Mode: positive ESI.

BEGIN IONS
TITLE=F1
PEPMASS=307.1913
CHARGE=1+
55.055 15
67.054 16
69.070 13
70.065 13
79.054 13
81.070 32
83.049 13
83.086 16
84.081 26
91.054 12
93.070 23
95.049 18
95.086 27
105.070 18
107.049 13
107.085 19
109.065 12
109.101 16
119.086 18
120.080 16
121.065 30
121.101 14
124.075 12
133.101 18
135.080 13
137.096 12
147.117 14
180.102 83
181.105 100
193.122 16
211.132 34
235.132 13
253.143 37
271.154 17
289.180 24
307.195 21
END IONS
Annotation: Losses from the precursor: H2O to 289.180. Fragments with one fitting formula: 147.117 C11H15+, 120.080 C8H10N+, 119.086 C9H11+, 109.101 C8H13+, 107.085 C8H11+, 105.070 C8H9+, 95.086 C7H11+, 93.070 C7H9+, 91.054 C7H7+, 84.081 C5H10N+, 83.086 C6H11+, 81.070 C6H9+, 79.054 C6H7+, 70.065 C4H8N+, 69.070 C5H9+, 67.054 C5H7+, 55.055 C4H7+. Commonly read as 120.080 (phenylalanine immonium), 84.081 (lysine or pipecolate immonium), though other structures fit. No confident formula. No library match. RT = 2.8 min

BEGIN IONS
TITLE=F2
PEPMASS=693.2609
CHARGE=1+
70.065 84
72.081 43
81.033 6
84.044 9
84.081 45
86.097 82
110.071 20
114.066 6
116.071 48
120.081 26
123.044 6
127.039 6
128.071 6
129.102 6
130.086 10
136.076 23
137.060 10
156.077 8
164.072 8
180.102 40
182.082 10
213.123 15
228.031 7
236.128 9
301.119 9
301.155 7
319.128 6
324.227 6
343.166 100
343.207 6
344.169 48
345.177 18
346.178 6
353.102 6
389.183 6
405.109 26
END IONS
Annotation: Fragments with one fitting formula: 128.071 C6H10NO2+, 120.081 C8H10N+, 116.071 C5H10NO2+, 86.097 C5H12N+, 84.081 C5H10N+, 84.044 C4H6NO+, 72.081 C4H10N+, 70.065 C4H8N+. Commonly read as 120.081 (phenylalanine immonium), 86.097 (leucine or isoleucine immonium), 84.081 (lysine or pipecolate immonium), though other structures fit. No confident formula. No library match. RT = 2.8 min

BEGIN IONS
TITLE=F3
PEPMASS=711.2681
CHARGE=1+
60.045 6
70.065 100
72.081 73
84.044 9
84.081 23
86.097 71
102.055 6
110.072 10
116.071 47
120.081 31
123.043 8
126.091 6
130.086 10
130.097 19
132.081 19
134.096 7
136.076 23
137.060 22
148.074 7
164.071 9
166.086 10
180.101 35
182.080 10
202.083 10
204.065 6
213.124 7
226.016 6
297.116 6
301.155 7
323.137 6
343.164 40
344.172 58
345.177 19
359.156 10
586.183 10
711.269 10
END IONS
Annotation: Fragments with one fitting formula: 134.096 C9H12N+, 132.081 C9H10N+, 130.097 C5H12N3O+, 120.081 C8H10N+, 116.071 C5H10NO2+, 102.055 C4H8NO2+, 86.097 C5H12N+, 84.081 C5H10N+, 84.044 C4H6NO+, 72.081 C4H10N+, 70.065 C4H8N+, 60.045 C2H6NO+. Commonly read as 120.081 (phenylalanine immonium), 86.097 (leucine or isoleucine immonium), 84.081 (lysine or pipecolate immonium), though other structures fit. No confident formula. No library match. RT = 2.8 min

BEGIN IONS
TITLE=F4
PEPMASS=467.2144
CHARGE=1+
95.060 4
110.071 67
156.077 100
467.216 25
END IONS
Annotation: Ion formula probably C24H32N2NaO6+. This ion alone may not settle the call. RT = 2.9 min

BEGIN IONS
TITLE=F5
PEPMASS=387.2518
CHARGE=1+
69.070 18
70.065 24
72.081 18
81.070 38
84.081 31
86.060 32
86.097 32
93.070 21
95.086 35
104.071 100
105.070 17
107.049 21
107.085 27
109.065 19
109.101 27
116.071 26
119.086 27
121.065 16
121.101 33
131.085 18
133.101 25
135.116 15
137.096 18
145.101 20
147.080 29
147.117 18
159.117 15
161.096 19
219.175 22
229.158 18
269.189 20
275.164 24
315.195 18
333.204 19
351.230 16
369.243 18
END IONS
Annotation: Losses from the precursor: H2O to 369.243, 2 H2O to 351.230. Fragments with one fitting formula: 159.117 C12H15+, 147.117 C11H15+, 145.101 C11H13+, 135.116 C10H15+, 131.085 C10H11+, 119.086 C9H11+, 116.071 C5H10NO2+, 109.101 C8H13+, 107.085 C8H11+, 105.070 C8H9+, 104.071 C4H10NO2+, 95.086 C7H11+, 93.070 C7H9+, 86.097 C5H12N+, 86.060 C4H8NO+, 84.081 C5H10N+, 81.070 C6H9+, 72.081 C4H10N+, 70.065 C4H8N+, 69.070 C5H9+. Commonly read as 86.097 (leucine or isoleucine immonium), 84.081 (lysine or pipecolate immonium), 70.065 (proline immonium), though other structures fit. No confident formula. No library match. RT = 3.0 min

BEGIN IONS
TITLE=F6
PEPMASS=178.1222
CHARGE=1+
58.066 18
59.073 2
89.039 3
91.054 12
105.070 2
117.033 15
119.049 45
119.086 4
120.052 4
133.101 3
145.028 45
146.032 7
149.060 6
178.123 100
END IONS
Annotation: C11H16NO+; most likely C11H16NO as [M]+. No structure assigned. Confidence 0.82. RT = 3.0 min.
Annotated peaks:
- 178.123 precursor
- 119.086 C9H11+
- 119.049 C8H7O+
- 105.070 C8H9+
- 91.054 C7H7+
- 89.039 C7H5+
- 58.066 C3H8N+
Structure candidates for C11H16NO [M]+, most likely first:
- 0.28 (3-formylphenyl)methyl-trimethylazanium, C[N+](C)(C)Cc1cccc(C=O)c1
- 0.17 trimethyl(phenacyl)azanium, C[N+](C)(C)CC(=O)c1ccccc1
- 0.10 (2-formylphenyl)methyl-trimethylazanium, C[N+](C)(C)Cc1ccccc1C=O
- 0.04 (4-formylphenyl)methyl-trimethylazanium, C[N+](C)(C)Cc1ccc(C=O)cc1
- 0.41 none of these

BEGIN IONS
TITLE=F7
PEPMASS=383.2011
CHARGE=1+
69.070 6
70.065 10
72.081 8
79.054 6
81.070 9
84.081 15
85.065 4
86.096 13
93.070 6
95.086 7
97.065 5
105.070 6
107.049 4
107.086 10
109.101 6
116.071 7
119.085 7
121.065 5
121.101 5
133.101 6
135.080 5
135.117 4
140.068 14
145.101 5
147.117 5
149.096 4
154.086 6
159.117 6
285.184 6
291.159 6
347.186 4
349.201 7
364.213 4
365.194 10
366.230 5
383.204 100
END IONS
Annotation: Fragments with one fitting formula: 159.117 C12H15+, 149.096 C10H13O+, 147.117 C11H15+, 145.101 C11H13+, 135.117 C10H15+, 119.085 C9H11+, 116.071 C5H10NO2+, 109.101 C8H13+, 107.086 C8H11+, 105.070 C8H9+, 95.086 C7H11+, 93.070 C7H9+, 86.096 C5H12N+, 84.081 C5H10N+, 81.070 C6H9+, 79.054 C6H7+, 72.081 C4H10N+, 70.065 C4H8N+, 69.070 C5H9+. Commonly read as 86.096 (leucine or isoleucine immonium), 84.081 (lysine or pipecolate immonium), 70.065 (proline immonium), though other structures fit. No confident formula. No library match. RT = 3.0 min

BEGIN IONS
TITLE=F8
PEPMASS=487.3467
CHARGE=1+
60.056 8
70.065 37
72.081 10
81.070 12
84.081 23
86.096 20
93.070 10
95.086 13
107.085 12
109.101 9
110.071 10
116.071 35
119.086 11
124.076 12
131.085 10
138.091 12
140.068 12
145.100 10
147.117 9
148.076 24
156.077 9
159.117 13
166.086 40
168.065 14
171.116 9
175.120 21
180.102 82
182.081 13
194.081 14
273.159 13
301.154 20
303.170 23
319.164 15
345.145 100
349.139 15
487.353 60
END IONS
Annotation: Fragments with one fitting formula: 171.116 C13H15+, 159.117 C12H15+, 147.117 C11H15+, 145.100 C11H13+, 131.085 C10H11+, 119.086 C9H11+, 116.071 C5H10NO2+, 109.101 C8H13+, 107.085 C8H11+, 95.086 C7H11+, 93.070 C7H9+, 86.096 C5H12N+, 84.081 C5H10N+, 81.070 C6H9+, 72.081 C4H10N+, 70.065 C4H8N+. Commonly read as 86.096 (leucine or isoleucine immonium), 84.081 (lysine or pipecolate immonium), 70.065 (proline immonium), though other structures fit. No confident formula. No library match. RT = 3.0 min

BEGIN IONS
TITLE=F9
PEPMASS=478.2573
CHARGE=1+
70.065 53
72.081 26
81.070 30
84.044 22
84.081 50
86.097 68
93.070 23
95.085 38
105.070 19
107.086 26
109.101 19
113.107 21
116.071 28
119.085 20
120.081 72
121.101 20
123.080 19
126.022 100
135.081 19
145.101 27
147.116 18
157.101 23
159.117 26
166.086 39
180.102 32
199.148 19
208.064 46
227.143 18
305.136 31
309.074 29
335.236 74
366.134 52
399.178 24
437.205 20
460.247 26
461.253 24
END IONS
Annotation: Losses from the precursor: H2O to 460.247. Fragments with one fitting formula: 159.117 C12H15+, 157.101 C12H13+, 145.101 C11H13+, 120.081 C8H10N+, 119.085 C9H11+, 116.071 C5H10NO2+, 113.107 C6H13N2+, 109.101 C8H13+, 107.086 C8H11+, 105.070 C8H9+, 95.085 C7H11+, 93.070 C7H9+, 86.097 C5H12N+, 84.081 C5H10N+, 84.044 C4H6NO+, 81.070 C6H9+, 72.081 C4H10N+, 70.065 C4H8N+. Commonly read as 120.081 (phenylalanine immonium), 86.097 (leucine or isoleucine immonium), 84.081 (lysine or pipecolate immonium), though other structures fit. No confident formula. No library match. RT = 3.0 min

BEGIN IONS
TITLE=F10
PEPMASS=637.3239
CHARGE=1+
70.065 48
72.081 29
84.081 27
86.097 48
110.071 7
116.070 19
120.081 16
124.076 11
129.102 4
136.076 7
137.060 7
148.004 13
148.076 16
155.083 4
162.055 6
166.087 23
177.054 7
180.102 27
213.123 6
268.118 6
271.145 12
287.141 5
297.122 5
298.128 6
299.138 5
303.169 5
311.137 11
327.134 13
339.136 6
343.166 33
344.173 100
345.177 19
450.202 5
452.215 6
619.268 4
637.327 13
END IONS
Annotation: Ion formula probably C34H45N4O8+. This ion alone may not settle the call. Confidence 0.69. RT = 3.0 min.
Annotated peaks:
- 637.327 precursor
- 450.202 C25H28N3O5+
- 343.166 C19H23N2O4+
- 327.134 C18H19N2O4+
- 311.137 C18H19N2O3+
- 303.169 C17H23N2O3+
- 299.138 C17H19N2O3+
- 298.128 C14H20NO6+
- 297.122 C17H17N2O3+
- 271.145 C16H19N2O2+
- 268.118 C13H18NO5+
- 213.123 C10H17N2O3+
- 180.102 C10H14NO2+
- 177.054 C10H9O3+
- 166.087 C9H12NO2+
- 162.055 C9H8NO2+
- 148.076 C9H10NO+
- 137.060 C8H9O2+
- 136.076 C8H10NO+
- 129.102 C6H13N2O+
- 124.076 C7H10NO+
- 120.081 C8H10N+
- 116.070 C5H10NO2+
- 110.071 C5H8N3+
- 86.097 C5H12N+
- 84.081 C5H10N+
- 72.081 C4H10N+
- 70.065 C4H8N+

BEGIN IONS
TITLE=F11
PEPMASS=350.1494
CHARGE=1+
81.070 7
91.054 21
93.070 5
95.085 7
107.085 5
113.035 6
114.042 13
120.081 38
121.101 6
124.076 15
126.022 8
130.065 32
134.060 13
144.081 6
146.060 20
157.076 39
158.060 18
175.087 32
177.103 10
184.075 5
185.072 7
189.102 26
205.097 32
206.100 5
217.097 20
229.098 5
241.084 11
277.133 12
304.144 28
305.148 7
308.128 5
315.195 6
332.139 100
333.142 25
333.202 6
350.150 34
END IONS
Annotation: [M+H]+ of C20H19N3O3; a weak lead is O=C1NC(Cc2ccccc2)C(=O)N2C1CC1(O)c3ccccc3NC21 or something close to it. Confidence 0.50. RT = 3.2 min.
Annotated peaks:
- 350.150 precursor
- 332.139 C20H18N3O2+
- 308.128 C19H18NO3+
- 304.144 C19H18N3O+
- 277.133 C18H17N2O+
- 229.098 C13H13N2O2+
- 217.097 C12H13N2O2+
- 205.097 C11H13N2O2+
- 189.102 C11H13N2O+
- 185.072 C11H9N2O+
- 184.075 C12H10NO+
- 177.103 C10H13N2O+
- 175.087 C10H11N2O+
- 158.060 C10H8NO+
- 157.076 C10H9N2+
- 146.060 C9H8NO+
- 144.081 C10H10N+
- 134.060 C8H8NO+
- 130.065 C9H8N+
- 124.076 C7H10NO+
- 120.081 C8H10N+
- 113.035 C4H5N2O2+
- 107.085 C8H11+
- 95.085 C7H11+
- 93.070 C7H9+
- 91.054 C7H7+
- 81.070 C6H9+
Structure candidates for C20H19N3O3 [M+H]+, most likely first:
- 0.50 O=C1NC(Cc2ccccc2)C(=O)N2C1CC1(O)c3ccccc3NC21
- 0.06 O=C1NC(Cc2cn(O)c3ccccc23)C(=O)NC1Cc1ccccc1
- 0.44 none of these

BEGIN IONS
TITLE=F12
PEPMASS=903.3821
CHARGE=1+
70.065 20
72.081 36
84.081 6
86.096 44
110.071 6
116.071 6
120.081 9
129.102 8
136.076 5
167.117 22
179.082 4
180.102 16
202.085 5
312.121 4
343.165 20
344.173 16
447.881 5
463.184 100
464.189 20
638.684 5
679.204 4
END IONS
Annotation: Likely Diferuloyl putrescine, COc1cc(C=CC(=O)NCCCCNC(=O)C=Cc2ccc(O)c(OC)c2)ccc1O (C24H28N2O6, [2M+Na]+). This ion alone may not settle the call. Confidence 0.75. RT = 3.2 min.
Annotated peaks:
- 344.173 C20H23N3NaO+
- 180.102 C10H14NO2+
- 179.082 C9H11N2O2+
- 167.117 C9H15N2O+
- 136.076 C8H10NO+
- 129.102 C6H13N2O+
- 120.081 C8H10N+
- 116.071 C5H10NO2+
- 110.071 C5H8N3+
- 86.096 C5H12N+
- 84.081 C5H10N+
- 72.081 C4H10N+
- 70.065 C4H8N+

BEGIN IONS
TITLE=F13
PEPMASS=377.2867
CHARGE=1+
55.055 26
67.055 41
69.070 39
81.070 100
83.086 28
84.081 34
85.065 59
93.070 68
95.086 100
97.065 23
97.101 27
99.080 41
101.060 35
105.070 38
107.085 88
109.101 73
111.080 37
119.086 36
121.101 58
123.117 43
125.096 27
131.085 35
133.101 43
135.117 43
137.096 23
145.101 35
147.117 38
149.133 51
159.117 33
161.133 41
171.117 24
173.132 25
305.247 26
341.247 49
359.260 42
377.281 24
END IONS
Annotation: Fragments with one fitting formula: 173.132 C13H17+, 171.117 C13H15+, 161.133 C12H17+, 159.117 C12H15+, 149.133 C11H17+, 147.117 C11H15+, 145.101 C11H13+, 135.117 C10H15+, 131.085 C10H11+, 123.117 C9H15+, 119.086 C9H11+, 109.101 C8H13+, 107.085 C8H11+, 105.070 C8H9+, 97.101 C7H13+, 95.086 C7H11+, 93.070 C7H9+, 84.081 C5H10N+, 83.086 C6H11+, 81.070 C6H9+, 69.070 C5H9+, 67.055 C5H7+, 55.055 C4H7+. Commonly read as 84.081 (lysine or pipecolate immonium), though other structures fit. No confident formula. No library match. RT = 3.4 min

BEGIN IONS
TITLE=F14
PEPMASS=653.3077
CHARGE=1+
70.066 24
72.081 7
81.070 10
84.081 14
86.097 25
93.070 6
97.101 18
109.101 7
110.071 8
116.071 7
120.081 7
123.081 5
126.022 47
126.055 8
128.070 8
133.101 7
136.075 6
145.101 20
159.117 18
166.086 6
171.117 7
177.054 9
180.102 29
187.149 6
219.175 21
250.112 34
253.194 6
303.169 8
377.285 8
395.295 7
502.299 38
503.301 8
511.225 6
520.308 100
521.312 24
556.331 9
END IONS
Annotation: Fragments with one fitting formula: 171.117 C13H15+, 159.117 C12H15+, 145.101 C11H13+, 123.081 C8H11O+, 120.081 C8H10N+, 116.071 C5H10NO2+, 109.101 C8H13+, 97.101 C7H13+, 93.070 C7H9+, 86.097 C5H12N+, 84.081 C5H10N+, 81.070 C6H9+, 72.081 C4H10N+, 70.066 C4H8N+. Commonly read as 86.097 (leucine or isoleucine immonium), 70.066 (proline immonium), though other structures fit. No confident formula. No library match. RT = 3.5 min

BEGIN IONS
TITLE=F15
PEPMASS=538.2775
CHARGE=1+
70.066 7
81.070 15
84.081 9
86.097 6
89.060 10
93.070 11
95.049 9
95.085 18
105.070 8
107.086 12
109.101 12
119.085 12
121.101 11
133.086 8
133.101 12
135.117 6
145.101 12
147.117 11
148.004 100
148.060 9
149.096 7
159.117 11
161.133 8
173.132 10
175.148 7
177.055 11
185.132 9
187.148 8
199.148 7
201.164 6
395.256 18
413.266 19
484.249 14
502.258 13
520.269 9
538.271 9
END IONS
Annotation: C26H45NNaO7S+; most likely C26H45NO7S as [M+Na]+. No structure assigned. This scan alone may not settle the call. Confidence 0.91. RT = 3.6 min.
Annotated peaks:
- 520.269 C26H43NNaO6S+
- 413.266 C24H38NaO4+
- 201.164 C15H21+
- 199.148 C15H19+
- 187.148 C14H19+
- 185.132 C14H17+
- 177.055 C10H9O3+
- 175.148 C13H19+
- 173.132 C13H17+
- 161.133 C12H17+
- 159.117 C12H15+
- 149.096 C10H13O+
- 148.060 C5H10NO4+
- 147.117 C11H15+
- 145.101 C11H13+
- 135.117 C10H15+
- 119.085 C9H11+
- 109.101 C8H13+
- 107.086 C8H11+
- 105.070 C8H9+
- 95.085 C7H11+
- 95.049 C6H7O+
- 93.070 C7H9+
- 86.097 C5H12N+
- 84.081 C5H10N+
- 81.070 C6H9+
- 70.066 C4H8N+
Structure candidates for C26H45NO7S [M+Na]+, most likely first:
- 0.07 CC(CCC(=O)NCCS(=O)(=O)O)C1CCC2C3(O)CCC4CC(O)CCC4(C)C3CC(O)C12C
- 0.04 CC(CCC(=O)NCCS(=O)(=O)O)C1CCC2C3CC(O)C4CC(O)CCC4(C)C3CC(O)C12C
- 0.89 none of these

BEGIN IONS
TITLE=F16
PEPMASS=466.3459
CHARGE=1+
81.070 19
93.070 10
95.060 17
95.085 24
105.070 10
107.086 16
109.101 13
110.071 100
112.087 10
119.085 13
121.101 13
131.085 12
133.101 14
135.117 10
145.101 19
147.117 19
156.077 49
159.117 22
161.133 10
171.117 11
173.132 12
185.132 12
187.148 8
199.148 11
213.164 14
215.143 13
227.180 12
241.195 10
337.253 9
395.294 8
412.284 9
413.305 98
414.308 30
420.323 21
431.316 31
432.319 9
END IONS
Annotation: Fragments with one fitting formula: 173.132 C13H17+, 171.117 C13H15+, 161.133 C12H17+, 159.117 C12H15+, 147.117 C11H15+, 145.101 C11H13+, 135.117 C10H15+, 131.085 C10H11+, 119.085 C9H11+, 109.101 C8H13+, 107.086 C8H11+, 105.070 C8H9+, 95.085 C7H11+, 95.060 C5H7N2+, 93.070 C7H9+, 81.070 C6H9+. No confident formula. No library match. RT = 3.9 min

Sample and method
Sample origin: Mus musculus
Acquired on: Q Exactive
Preparation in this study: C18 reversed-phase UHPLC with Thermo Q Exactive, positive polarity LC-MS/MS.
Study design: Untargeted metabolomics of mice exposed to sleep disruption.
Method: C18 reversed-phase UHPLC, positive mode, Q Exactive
Strain: C57BL/6N
Treatment: sleep disruption (group not specified)
Dataset: ONR MouseStudy
